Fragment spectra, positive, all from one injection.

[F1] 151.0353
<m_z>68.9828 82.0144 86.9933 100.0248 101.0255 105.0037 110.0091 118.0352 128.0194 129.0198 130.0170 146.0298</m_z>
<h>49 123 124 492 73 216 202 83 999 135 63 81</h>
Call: Likely magnesium adduct ion: MgC5H7N2O2+. It comes off at 0.2 min.

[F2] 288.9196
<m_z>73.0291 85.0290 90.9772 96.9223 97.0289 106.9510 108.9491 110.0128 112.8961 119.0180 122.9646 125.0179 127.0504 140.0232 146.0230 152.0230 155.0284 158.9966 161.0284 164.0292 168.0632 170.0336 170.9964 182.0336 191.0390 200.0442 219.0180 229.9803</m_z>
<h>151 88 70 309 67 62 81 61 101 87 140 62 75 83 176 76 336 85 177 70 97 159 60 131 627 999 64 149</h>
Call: Likely inorganic or metal-containing ion. A better scan would help confirm this. It comes off at 0.2 min.

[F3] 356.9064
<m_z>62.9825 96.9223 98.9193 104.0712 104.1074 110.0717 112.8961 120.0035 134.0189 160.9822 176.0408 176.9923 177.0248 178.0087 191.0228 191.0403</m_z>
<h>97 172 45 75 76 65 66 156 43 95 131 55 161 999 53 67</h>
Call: Likely inorganic or metal-containing ion. A better scan would help confirm this. It comes off at 0.2 min.

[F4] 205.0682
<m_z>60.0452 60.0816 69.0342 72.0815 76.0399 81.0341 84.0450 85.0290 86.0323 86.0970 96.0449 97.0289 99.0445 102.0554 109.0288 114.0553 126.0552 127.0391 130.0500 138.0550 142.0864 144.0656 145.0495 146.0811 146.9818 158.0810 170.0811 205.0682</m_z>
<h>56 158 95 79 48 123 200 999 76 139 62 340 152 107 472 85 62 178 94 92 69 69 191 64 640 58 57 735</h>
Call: Fragments with one fitting formula: 138.0550 C7H8NO2+, 130.0500 C5H8NO3+, 126.0552 C6H8NO2+, 114.0553 C5H8NO2+, 102.0554 C4H8NO2+, 96.0449 C5H6NO+, 84.0450 C4H6NO+, 81.0341 C5H5O+, 69.0342 C4H5O+. Often a marker: 84.0450 (glutamate or glutamine fragment); isomers are possible. It comes off at 0.3 min.

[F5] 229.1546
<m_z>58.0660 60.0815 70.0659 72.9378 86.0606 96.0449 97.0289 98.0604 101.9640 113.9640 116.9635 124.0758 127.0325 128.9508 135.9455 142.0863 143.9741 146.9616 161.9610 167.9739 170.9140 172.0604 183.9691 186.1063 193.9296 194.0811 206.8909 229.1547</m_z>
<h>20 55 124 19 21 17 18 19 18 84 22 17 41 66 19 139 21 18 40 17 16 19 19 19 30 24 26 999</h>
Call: The ion is C11H21N2O3+. It comes off at 0.3 min.

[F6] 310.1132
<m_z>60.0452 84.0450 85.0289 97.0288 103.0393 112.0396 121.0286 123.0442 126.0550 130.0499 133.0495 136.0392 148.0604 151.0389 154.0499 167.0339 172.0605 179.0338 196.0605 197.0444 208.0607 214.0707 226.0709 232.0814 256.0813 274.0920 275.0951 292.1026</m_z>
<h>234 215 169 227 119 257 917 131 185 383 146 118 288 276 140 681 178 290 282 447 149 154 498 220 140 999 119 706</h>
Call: [M+H]+ of C11H19NO9; best candidate, uncertain: N-acetylneuraminate, CC(=O)NC1C(O)CC(O)(C(=O)O)OC1C(O)C(O)CO. Likely class: Organooxygen compounds. It comes off at 0.3 min.
Assigned peaks: 60.0452 = C2H6NO+ | 84.0450 = C4H6NO+ | 85.0289 = C4H5O2+ | 97.0288 = C5H5O2+ | 103.0393 = C4H7O3+ | 112.0396 = C5H6NO2+ | 121.0286 = C7H5O2+ | 123.0442 = C7H7O2+ | 126.0550 = C6H8NO2+ | 130.0499 = C5H8NO3+ | 133.0495 = C5H9O4+ | 136.0392 = C7H6NO2+ | 148.0604 = C5H10NO4+ | 151.0389 = C8H7O3+ | 154.0499 = C7H8NO3+ | 167.0339 = C8H7O4+ | 172.0605 = C7H10NO4+ | 179.0338 = C9H7O4+ | 196.0605 = C9H10NO4+ | 197.0444 = C9H9O5+ | 208.0607 = C10H10NO4+ | 214.0707 = C9H12NO5+ | 226.0709 = C10H12NO5+ | 232.0814 = C9H14NO6+ | 274.0920 = C11H16NO7+
Structure candidates for C11H19NO9 [M+H]+, most likely first: N-acetylneuraminate, CC(=O)NC1C(O)CC(O)(C(=O)O)OC1C(O)C(O)CO: 63% | Aceneuramic acid, CC(=O)NC(C(O)CC(=O)C(=O)O)C(O)C(O)C(O)CO: 8% | CC(=O)NC(C(O)C(O)CO)C1OC(O)(C(=O)O)CC1O: 4% | CC(=O)NC1C(O)CC2(OC1C(O)C(O)CO)OC2(O)O: 3% | other: 22%

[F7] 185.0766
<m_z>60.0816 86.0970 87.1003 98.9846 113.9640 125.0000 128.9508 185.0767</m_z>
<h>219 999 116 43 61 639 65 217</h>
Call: The ion is C5H15NO4P+. Likely class: Organonitrogen compounds. The selected precursor is its M+1 isotope peak. It comes off at 0.3 min.

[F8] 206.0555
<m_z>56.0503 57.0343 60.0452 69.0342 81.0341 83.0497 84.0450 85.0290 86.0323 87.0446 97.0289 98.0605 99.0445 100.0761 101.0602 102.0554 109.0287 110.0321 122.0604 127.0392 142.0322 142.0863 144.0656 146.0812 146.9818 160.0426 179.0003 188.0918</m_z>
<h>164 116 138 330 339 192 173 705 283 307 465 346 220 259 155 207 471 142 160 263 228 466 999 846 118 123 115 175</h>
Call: Ion formula probably C5H14NNaO4P+. A better scan would help confirm this. It comes off at 0.3 min.

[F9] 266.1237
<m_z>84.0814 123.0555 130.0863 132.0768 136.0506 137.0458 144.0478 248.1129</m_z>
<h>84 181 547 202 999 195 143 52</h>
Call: The ion is C10H20NO7+. A better scan would help confirm this. It comes off at 0.3 min.

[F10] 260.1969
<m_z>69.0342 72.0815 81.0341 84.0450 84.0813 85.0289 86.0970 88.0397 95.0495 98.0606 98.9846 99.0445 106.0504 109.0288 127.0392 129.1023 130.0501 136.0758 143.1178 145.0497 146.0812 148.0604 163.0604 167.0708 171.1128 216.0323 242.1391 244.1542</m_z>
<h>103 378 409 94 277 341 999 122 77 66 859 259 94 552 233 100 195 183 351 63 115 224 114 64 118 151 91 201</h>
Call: C12H26N3O3+; most likely C12H25N3O3 as [M+H]+. No structure assigned. It comes off at 0.4 min.
Assigned peaks: 69.0342 = C4H5O+ | 72.0815 = C4H10N+ | 81.0341 = C5H5O+ | 84.0450 = C4H6NO+ | 84.0813 = C5H10N+ | 85.0289 = C4H5O2+ | 86.0970 = C5H12N+ | 88.0397 = C3H6NO2+ | 95.0495 = C6H7O+ | 98.0606 = C5H8NO+ | 99.0445 = C5H7O2+ | 106.0504 = C3H8NO3+ | 109.0288 = C6H5O2+ | 127.0392 = C6H7O3+ | 129.1023 = C6H13N2O+ | 130.0501 = C5H8NO3+ | 136.0758 = C8H10NO+ | 143.1178 = C7H15N2O+ | 146.0812 = C6H12NO3+ | 171.1128 = C8H15N2O2+

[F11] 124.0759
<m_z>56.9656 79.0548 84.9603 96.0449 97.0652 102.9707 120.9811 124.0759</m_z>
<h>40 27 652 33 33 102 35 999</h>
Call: Ion formula probably C7H10NO+. This spectrum alone may not be enough to confirm it. It comes off at 0.4 min.

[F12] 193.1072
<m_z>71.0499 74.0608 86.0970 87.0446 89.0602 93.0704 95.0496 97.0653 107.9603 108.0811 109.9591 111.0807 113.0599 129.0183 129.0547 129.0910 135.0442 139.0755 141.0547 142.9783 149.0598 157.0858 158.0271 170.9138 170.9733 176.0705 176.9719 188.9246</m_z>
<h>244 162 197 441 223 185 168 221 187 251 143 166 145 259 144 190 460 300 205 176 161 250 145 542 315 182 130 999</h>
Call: Precursor loses 2 H2O to 157.0858, 3 H2O to 139.0755, CH2O2 + H2O to 129.0910. Fragments with one fitting formula: 129.0910 C7H13O2+, 108.0811 C7H10N+, 89.0602 C4H9O2+, 87.0446 C4H7O2+, 86.0970 C5H12N+. Often a marker: 89.0602 (polyethylene glycol unit), 86.0970 (leucine or isoleucine immonium); isomers are possible. It comes off at 0.4 min.

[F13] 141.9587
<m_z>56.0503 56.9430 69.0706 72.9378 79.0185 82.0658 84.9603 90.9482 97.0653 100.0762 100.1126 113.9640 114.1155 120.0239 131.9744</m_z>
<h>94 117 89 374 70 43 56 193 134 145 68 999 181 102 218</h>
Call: Likely inorganic or metal-containing ion. It comes off at 0.4 min.

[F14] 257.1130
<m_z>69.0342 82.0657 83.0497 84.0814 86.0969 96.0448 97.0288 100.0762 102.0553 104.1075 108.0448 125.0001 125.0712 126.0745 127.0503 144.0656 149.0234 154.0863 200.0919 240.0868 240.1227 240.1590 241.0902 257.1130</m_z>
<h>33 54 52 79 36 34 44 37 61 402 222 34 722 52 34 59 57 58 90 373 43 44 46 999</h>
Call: [M+H]+ of C11H16N2O5; best candidate, uncertain: 1-(beta-Ribofuranosyl)-1,4-dihydronicotinamide, NC(=O)C1=CN(C2OC(CO)C(O)C2O)C=CC1. It comes off at 0.4 min.
Assigned peaks: 69.0342 = C4H5O+ | 82.0657 = C5H8N+ | 83.0497 = C5H7O+ | 84.0814 = C5H10N+ | 86.0969 = C5H12N+ | 96.0448 = C5H6NO+ | 97.0288 = C5H5O2+ | 100.0762 = C5H10NO+ | 102.0553 = C4H8NO2+ | 104.1075 = C5H14NO+ | 108.0448 = C6H6NO+ | 125.0712 = C6H9N2O+ | 127.0503 = C5H7N2O2+ | 144.0656 = C6H10NO3+ | 149.0234 = C8H5O3+ | 154.0863 = C8H12NO2+ | 200.0919 = C9H14NO4+ | 240.0868 = C11H14NO5+ | 257.1130 = C11H17N2O5+ (precursor)
Structure candidates for C11H16N2O5 [M+H]+, most likely first: 1-(beta-Ribofuranosyl)-1,4-dihydronicotinamide, NC(=O)C1=CN(C2OC(CO)C(O)C2O)C=CC1: 50% | O=C(NC1OC(CO)C(O)C1O)C1=CN=CCC1: 4% | other: 46%

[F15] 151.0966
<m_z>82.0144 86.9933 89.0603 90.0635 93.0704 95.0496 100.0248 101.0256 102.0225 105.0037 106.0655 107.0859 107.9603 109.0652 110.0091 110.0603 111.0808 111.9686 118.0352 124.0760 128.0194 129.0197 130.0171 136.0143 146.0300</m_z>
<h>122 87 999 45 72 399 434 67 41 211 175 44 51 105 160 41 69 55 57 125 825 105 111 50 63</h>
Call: [M+H]+ of C6H14O4, probably Triethylene glycol, OCCOCCOCCO. Much of the strong signal is not assigned to this ion. It comes off at 0.4 min.

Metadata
Source: Homo sapiens
Instrument: Q Exactive
Study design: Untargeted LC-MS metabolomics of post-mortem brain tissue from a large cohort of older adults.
Run details: material: brain tissue
Study: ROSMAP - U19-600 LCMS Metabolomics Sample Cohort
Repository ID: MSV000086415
